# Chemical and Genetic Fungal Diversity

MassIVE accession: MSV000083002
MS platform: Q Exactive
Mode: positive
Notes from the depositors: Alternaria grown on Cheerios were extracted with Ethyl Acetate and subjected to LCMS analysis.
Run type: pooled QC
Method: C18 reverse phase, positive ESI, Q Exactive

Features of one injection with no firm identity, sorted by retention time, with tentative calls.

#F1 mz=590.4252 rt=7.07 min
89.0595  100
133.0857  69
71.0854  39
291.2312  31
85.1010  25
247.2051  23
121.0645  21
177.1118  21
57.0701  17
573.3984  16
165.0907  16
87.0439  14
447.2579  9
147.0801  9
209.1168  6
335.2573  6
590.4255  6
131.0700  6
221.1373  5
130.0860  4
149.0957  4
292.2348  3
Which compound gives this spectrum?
[M+NH4]+ of C31H56O9; a weak lead is CCCCCCCCCc1ccc(OCCOCCOCCOCCOCCOCCOCCOCCO)cc1 or something close to it. Class: Phenol ethers. Estimated probability 0.52.
Peak assignments: 590.4255 = C31H60NO9+ precursor; 573.3984 = C31H57O9+ loss of NH3; 447.2579 = C22H39O9+; 291.2312 = C19H31O2+; 247.2051 = C17H27O+; 209.1168 = C12H17O3+; 165.0907 = C10H13O2+; 147.0801 = C10H11O+; 131.0700 = C6H11O3+; 121.0645 = C8H9O+; 87.0439 = C4H7O2+; 85.1010 = C6H13+; 71.0854 = C5H11+; 57.0701 = C4H9+
Chance of each structure for C31H56O9 [M+NH4]+: CCCCCCCCCc1ccc(OCCOCCOCCOCCOCCOCCOCCOCCO)cc1 30%; CCCCCCC(C)(C)c1ccc(OCCOCCOCCOCCOCCOCCOCCOCCO)cc1 20%; none of these 50%

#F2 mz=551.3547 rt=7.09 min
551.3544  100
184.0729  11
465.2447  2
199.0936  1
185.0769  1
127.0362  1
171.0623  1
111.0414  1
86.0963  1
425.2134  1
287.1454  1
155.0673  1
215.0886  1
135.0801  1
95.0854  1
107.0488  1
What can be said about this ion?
Fragments with one fitting formula: 135.0801 C9H11O+, 95.0854 C7H11+, 86.0963 C5H12N+. No confident formula. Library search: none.

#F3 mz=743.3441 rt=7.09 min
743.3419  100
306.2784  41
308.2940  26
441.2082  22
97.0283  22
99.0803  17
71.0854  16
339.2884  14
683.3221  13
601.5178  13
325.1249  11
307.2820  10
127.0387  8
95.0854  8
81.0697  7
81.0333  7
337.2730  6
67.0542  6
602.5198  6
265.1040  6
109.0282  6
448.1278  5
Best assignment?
Ion C34H56NaO16+, likely [M+Na]+ of C34H56O16; structure open. Class: Saccharolipids. Estimated probability 0.93.
Peak assignments: 743.3419 = C34H56NaO16+ precursor; 683.3221 = C32H52NaO14+ loss of C2H4O2; 441.2082 = C20H34NaO9+; 339.2884 = C21H39O3+; 337.2730 = C21H37O3+; 325.1249 = C14H22NaO7+; 265.1040 = C12H18NaO5+; 127.0387 = C6H7O3+; 109.0282 = C6H5O2+; 99.0803 = C6H11O+; 97.0283 = C5H5O2+; 95.0854 = C7H11+; 81.0697 = C6H9+; 81.0333 = C5H5O+; 71.0854 = C5H11+; 67.0542 = C5H7+

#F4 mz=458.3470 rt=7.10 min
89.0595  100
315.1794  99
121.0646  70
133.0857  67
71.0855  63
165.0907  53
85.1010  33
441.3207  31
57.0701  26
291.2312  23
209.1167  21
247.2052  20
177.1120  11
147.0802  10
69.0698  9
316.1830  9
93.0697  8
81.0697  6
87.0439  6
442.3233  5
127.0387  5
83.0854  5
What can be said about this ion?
[M+NH4]+ of C25H44O6; a weak lead is CCCCCCCCCc1ccc(OCCOCCOCCOCCOCCO)cc1 or something close to it. Class: Benzene and substituted derivatives. Estimated probability 0.51.
Peak assignments: 441.3207 = C25H45O6+ loss of NH3; 315.1794 = C16H27O6+; 247.2052 = C17H27O+; 209.1167 = C12H17O3+; 165.0907 = C10H13O2+; 147.0802 = C10H11O+; 127.0387 = C6H7O3+; 121.0646 = C8H9O+; 93.0697 = C7H9+; 87.0439 = C4H7O2+; 85.1010 = C6H13+; 83.0854 = C6H11+; 81.0697 = C6H9+; 71.0855 = C5H11+; 69.0698 = C5H9+; 57.0701 = C4H9+
Chance of each structure for C25H44O6 [M+NH4]+: CCCCCCC(C)(C)c1ccc(OCCOCCOCCOCCOCCO)cc1 28%; CCCCCCCCCc1ccc(OCCOCCOCCOCCOCCO)cc1 14%; none of these 58%

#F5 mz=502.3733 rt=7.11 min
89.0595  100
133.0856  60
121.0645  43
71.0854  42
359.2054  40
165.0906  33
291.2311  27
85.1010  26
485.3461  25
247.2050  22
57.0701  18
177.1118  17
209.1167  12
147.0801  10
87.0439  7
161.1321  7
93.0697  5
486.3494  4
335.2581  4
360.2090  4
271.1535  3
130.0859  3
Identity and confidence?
[M+NH4]+ of C27H48O7; a weak lead is CCCCCCCCCc1ccc(OCCOCCOCCOCCOCCOCCO)cc1 or something close to it. Class: Benzene and substituted derivatives. Estimated probability 0.51.
Peak assignments: 485.3461 = C27H49O7+ loss of NH3; 359.2054 = C18H31O7+; 247.2050 = C17H27O+; 209.1167 = C12H17O3+; 165.0906 = C10H13O2+; 161.1321 = C12H17+; 147.0801 = C10H11O+; 121.0645 = C8H9O+; 93.0697 = C7H9+; 87.0439 = C4H7O2+; 85.1010 = C6H13+; 71.0854 = C5H11+; 57.0701 = C4H9+
Chance of each structure for C27H48O7 [M+NH4]+: CCCCCCC(C)(C)c1ccc(OCCOCCOCCOCCOCCOCCO)cc1 21%; CCCCCCCCCc1ccc(OCCOCCOCCOCCOCCOCCO)cc1 14%; none of these 65%

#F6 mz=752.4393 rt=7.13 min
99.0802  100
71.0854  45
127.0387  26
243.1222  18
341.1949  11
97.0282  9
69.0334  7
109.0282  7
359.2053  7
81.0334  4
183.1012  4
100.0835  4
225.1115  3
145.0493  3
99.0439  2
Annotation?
Ion formula probably C36H66NO15+. Estimated probability 0.61.
Peak assignments: 359.2053 = C18H31O7+; 341.1949 = C18H29O6+; 243.1222 = C12H19O5+; 127.0387 = C6H7O3+; 109.0282 = C6H5O2+; 99.0802 = C6H11O+; 97.0282 = C5H5O2+; 81.0334 = C5H5O+; 71.0854 = C5H11+; 69.0334 = C4H5O+

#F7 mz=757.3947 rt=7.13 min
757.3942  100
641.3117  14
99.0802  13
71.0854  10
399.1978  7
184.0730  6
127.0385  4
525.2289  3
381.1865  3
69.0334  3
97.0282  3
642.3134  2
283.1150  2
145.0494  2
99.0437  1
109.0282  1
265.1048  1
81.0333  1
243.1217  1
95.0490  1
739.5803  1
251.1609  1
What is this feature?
Fragments with one fitting formula: 145.0494 C6H9O4+, 127.0385 C6H7O3+, 109.0282 C6H5O2+, 99.0802 C6H11O+, 99.0437 C5H7O2+, 97.0282 C5H5O2+, 95.0490 C6H7O+, 81.0333 C5H5O+, 71.0854 C5H11+, 69.0334 C4H5O+. No confident formula. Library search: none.

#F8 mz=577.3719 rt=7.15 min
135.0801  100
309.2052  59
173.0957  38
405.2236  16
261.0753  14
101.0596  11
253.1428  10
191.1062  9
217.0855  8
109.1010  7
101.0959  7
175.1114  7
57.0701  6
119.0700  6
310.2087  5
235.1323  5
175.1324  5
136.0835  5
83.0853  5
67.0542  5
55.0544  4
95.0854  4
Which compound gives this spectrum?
Ion C33H53O8+, likely [M+H]+ of C33H52O8; structure open. Estimated probability 0.79.
Peak assignments: 309.2052 = C18H29O4+; 261.0753 = C14H13O5+; 253.1428 = C14H21O4+; 235.1323 = C14H19O3+; 217.0855 = C13H13O3+; 191.1062 = C12H15O2+; 175.1324 = C9H19O3+; 175.1114 = C12H15O+; 173.0957 = C12H13O+; 135.0801 = C9H11O+; 119.0700 = C5H11O3+; 109.1010 = C8H13+; 101.0959 = C6H13O+; 101.0596 = C5H9O2+; 83.0853 = C6H11+; 67.0542 = C5H7+; 57.0701 = C4H9+; 55.0544 = C4H7+
Chance of each structure for C33H52O8 [M+H]+: CCCCOCCOCC(O)COc1ccc(C(C)(C)c2ccc(OCC(O)COCCOCCCC)cc2)cc1 (in silico) 17%; none of these 83%

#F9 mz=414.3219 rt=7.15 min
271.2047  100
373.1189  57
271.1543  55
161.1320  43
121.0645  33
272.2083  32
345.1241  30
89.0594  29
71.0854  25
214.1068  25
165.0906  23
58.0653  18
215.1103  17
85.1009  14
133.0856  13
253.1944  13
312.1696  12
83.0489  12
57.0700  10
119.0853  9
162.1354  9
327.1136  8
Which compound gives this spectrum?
Ion formula probably C23H44NO5+. This scan alone may not settle the call. Estimated probability 0.84.
Peak assignments: 271.1543 = C14H23O5+; 214.1068 = C10H16NO4+; 165.0906 = C10H13O2+; 161.1320 = C12H17+; 121.0645 = C8H9O+; 119.0853 = C9H11+; 85.1009 = C6H13+; 83.0489 = C5H7O+; 71.0854 = C5H11+; 57.0700 = C4H9+

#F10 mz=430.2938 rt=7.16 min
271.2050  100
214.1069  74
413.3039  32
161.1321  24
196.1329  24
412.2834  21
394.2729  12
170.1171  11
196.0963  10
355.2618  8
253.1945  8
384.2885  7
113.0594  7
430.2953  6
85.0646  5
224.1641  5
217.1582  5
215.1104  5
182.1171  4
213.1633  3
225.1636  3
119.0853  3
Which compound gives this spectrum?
Tentatively CCC(C)c1c(O)c(C(=O)C2C3C(C)CC(C)CC3C=CC2C2(C)OC2C)c(O)n1C (C26H39NO4, [M+H]+). Estimated probability 0.53.
Peak assignments: 430.2953 = C26H40NO4+ precursor; 412.2834 = C26H38NO3+ loss of H2O; 394.2729 = C26H36NO2+ loss of 2 H2O; 384.2885 = C25H38NO2+ loss of CH2O2; 355.2618 = C24H35O2+ loss of C2H5NO2; 271.2050 = C19H27O+; 253.1945 = C19H25+; 224.1641 = C13H22NO2+; 217.1582 = C15H21O+; 214.1069 = C10H16NO4+; 196.1329 = C11H18NO2+; 196.0963 = C10H14NO3+; 182.1171 = C10H16NO2+; 170.1171 = C9H16NO2+; 161.1321 = C12H17+; 113.0594 = C6H9O2+; 85.0646 = C5H9O+
Chance of each structure for C26H39NO4 [M+H]+: CCC(C)c1c(O)c(C(=O)C2C3C(C)CC(C)CC3C=CC2C2(C)OC2C)c(O)n1C 53%; C=C(C(C)O)C1C=CC2CC(C)CC(C)C2C1C(O)=C1C(=O)C(C(C)CC)N(C)C1=O 6%; CC1=CC2CC(C)CC(C)C2C(C(=O)C2=C(O)C(C(C)C)N(C)C2=O)C1C1(C)OC1C 5%; CC(C)CC1C(=O)C(=C(O)C2C3C(C)CC(C)CC3C=CC2C2(C)OC2C)C(=O)N1C 3%; none of these 33%

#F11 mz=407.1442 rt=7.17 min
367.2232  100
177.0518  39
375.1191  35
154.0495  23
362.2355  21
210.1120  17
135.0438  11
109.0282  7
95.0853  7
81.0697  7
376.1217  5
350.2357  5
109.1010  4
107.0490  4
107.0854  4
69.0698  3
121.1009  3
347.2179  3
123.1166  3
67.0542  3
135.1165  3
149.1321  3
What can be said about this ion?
Precursor loses CH4O to 375.1191. Fragments with one fitting formula: 154.0495 C7H8NO3+, 109.0282 C6H5O2+, 95.0853 C7H11+, 81.0697 C6H9+. No confident formula. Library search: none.

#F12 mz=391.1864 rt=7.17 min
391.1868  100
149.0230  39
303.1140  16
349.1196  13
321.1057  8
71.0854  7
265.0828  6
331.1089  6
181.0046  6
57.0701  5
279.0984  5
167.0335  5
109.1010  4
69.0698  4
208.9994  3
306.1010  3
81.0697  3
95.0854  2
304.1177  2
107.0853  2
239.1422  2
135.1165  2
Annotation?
Ion formula probably C23H28NaO4+. This ion alone may not settle the call. Estimated probability 0.51.
Peak assignments: 391.1868 = C23H28NaO4+ precursor; 279.0984 = C16H16NaO3+; 265.0828 = C15H14NaO3+; 239.1422 = C17H19O+; 167.0335 = C8H7O4+; 149.0230 = C8H5O3+; 135.1165 = C10H15+; 109.1010 = C8H13+; 107.0853 = C8H11+; 95.0854 = C7H11+; 81.0697 = C6H9+; 71.0854 = C5H11+; 69.0698 = C5H9+; 57.0701 = C4H9+

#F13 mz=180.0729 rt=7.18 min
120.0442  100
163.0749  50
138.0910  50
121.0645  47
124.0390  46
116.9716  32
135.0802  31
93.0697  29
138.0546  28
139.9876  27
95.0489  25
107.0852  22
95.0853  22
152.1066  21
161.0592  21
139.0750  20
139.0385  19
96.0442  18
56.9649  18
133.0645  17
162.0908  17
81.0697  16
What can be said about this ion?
Ion formula probably C10H11O3+. The selected precursor is its M+1 isotope peak.

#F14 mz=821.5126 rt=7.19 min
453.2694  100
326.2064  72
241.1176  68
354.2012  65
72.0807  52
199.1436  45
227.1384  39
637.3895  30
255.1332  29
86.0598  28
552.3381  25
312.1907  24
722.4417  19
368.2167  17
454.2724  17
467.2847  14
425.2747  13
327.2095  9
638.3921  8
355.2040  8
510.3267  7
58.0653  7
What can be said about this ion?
Fragments with one fitting formula: 86.0598 C4H8NO+, 72.0807 C4H10N+, 58.0653 C3H8N+. No confident formula. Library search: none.

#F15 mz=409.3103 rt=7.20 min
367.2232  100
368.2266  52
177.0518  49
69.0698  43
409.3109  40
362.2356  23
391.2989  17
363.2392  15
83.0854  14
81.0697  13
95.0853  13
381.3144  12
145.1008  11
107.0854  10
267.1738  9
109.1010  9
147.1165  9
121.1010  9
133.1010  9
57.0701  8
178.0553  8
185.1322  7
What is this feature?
Ion formula probably C28H41O2+. Some main peaks are unassigned, so the spectrum may be mixed.
